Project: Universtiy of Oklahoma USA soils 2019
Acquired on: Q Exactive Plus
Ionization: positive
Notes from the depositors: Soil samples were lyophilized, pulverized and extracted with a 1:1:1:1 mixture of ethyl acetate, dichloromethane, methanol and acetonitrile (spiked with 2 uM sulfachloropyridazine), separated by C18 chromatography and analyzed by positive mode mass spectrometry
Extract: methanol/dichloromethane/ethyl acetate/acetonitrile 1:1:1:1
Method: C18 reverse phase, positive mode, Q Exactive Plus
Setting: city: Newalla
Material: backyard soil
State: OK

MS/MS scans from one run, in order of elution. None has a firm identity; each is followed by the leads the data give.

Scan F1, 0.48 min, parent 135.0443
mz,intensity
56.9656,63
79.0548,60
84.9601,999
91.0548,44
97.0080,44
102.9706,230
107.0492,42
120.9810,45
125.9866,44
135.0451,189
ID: Reads as calcium adduct ion (CaC2H11N2O2+). Confidence 0.84.

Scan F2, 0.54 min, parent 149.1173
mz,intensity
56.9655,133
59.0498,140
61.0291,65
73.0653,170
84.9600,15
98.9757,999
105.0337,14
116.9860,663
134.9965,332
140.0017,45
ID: Ion C7H17O3+, likely [M+H]+ of C7H16O3; structure open. Some main peaks are unassigned, so the spectrum may be mixed.

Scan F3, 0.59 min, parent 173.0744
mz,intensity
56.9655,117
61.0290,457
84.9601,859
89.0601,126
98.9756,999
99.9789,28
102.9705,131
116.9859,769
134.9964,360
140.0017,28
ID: No confident formula. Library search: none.

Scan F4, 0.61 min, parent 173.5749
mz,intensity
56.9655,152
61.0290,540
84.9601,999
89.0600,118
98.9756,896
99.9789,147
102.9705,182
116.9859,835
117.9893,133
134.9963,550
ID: No confident formula. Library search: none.

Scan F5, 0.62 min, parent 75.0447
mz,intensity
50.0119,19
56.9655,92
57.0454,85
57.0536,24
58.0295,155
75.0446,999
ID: Composition C3H7O2+; not identified further. This scan alone may not settle the call.

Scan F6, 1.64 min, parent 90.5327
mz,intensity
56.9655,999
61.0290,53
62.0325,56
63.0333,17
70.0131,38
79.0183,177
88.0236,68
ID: No confident formula. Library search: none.

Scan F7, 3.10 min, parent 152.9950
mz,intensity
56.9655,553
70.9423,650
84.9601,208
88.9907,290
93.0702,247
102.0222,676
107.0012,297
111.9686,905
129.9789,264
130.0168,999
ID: No confident formula. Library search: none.

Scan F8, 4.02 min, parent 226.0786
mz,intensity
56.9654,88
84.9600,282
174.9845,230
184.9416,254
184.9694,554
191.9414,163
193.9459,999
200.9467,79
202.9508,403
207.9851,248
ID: Reads as inorganic or metal-containing ion. Confidence 0.80.

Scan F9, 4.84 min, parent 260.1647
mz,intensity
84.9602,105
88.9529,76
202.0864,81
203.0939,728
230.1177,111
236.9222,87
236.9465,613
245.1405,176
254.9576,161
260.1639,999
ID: Ion formula probably C16H22NO2+. Confidence 0.86.
Chance of each structure for C16H21NO2 [M+H]+: 8-methoxy-1-methyl-2-pentylquinolin-4-one, CCCCCc1cc(=O)c2cccc(OC)c2n1C: 13%; 7-methoxy-2-methyl-3-pentyl-1H-quinolin-4-one, CCCCCc1c(C)[nH]c2cc(OC)ccc2c1=O: 7%; 6-methoxy-7-methyl-2-[(2R)-2-methylbutyl]-1H-quinolin-4-one, CCC(C)Cc1cc(=O)c2cc(OC)c(C)cc2[nH]1: 5%; other: 75%
Peak assignments: 260.1639: C16H22NO2+ precursor; 245.1405: C15H19NO2+•; 230.1177: C14H16NO2+ (C2H6 lost); 203.0939: C12H13NO2+•; 202.0864: C12H12NO2+ (C4H10 lost)

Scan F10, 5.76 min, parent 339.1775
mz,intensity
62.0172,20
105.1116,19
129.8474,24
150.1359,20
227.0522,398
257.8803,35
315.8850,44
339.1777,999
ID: Ion formula probably C16H28NaO6+. Confidence 0.74.
Peak assignments: 339.1777: C16H28NaO6+ precursor; 227.0522: C8H12NaO6+

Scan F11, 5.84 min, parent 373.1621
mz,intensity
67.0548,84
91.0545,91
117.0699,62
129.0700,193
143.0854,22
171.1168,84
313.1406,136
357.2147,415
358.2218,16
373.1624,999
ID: Ion C19H26NaO6+, likely [M+Na]+ of C19H26O6; structure open. Confidence 0.95.
Peak assignments: 373.1624: C19H26NaO6+ precursor; 313.1406: C17H22NaO4+ (C2H4O2 lost); 171.1168: C13H15+; 143.0854: C11H11+; 129.0700: C10H9+; 117.0699: C9H9+; 91.0545: C7H7+; 67.0548: C5H7+

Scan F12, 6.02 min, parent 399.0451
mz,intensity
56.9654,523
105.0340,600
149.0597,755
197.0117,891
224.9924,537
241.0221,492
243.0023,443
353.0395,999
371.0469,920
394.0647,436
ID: Losses from the precursor: CH2O2 to 353.0395. No confident formula. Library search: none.

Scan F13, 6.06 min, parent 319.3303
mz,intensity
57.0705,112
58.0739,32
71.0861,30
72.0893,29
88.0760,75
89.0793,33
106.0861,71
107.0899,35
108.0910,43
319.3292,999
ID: Small ions: 106.0861 C4H12NO2+, 88.0760 C4H10NO+, 71.0861 C5H11+, 57.0705 C4H9+. No confident formula. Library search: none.

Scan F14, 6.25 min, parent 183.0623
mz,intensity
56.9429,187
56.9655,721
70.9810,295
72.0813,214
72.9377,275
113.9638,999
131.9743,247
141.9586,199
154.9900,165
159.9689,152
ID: No confident formula. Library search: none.

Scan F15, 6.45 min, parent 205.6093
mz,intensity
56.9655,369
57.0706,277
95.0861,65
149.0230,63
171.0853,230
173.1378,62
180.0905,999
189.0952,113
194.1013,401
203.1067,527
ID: No confident formula. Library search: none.
